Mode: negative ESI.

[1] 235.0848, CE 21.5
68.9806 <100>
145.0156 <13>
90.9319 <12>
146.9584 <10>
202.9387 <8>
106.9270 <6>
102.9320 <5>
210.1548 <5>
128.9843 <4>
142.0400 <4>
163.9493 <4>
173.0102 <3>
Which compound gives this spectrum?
Likely inorganic or metal-containing ion. A better scan would help confirm this. Estimated probability 0.78. It comes off at 24.2 min.

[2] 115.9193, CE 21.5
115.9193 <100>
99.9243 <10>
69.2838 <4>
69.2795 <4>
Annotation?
Likely inorganic or metal-containing ion. A better scan would help confirm this. Estimated probability 0.78. It comes off at 24.2 min.

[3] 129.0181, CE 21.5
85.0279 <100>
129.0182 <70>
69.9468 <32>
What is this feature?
Likely inorganic or metal-containing ion. A better scan would help confirm this. Estimated probability 0.78. The spectrum may be mixed. It comes off at 24.2 min.

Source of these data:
Organism or sample type: Solanum lycopersicum
MS platform: Thermo Q Exactive Plus Orbitrap
Sample metadata: extract: isopropanol/chloroform/methanol lipid extraction; strain: Moneymaker; material: roots; method: C30 reversed phase, negative mode; treatment: hypoxia (48 h waterlogging); chromatography: Reversed phase; Thermo Accucore C30 (150 x 2.1mm,2.6um)
Project: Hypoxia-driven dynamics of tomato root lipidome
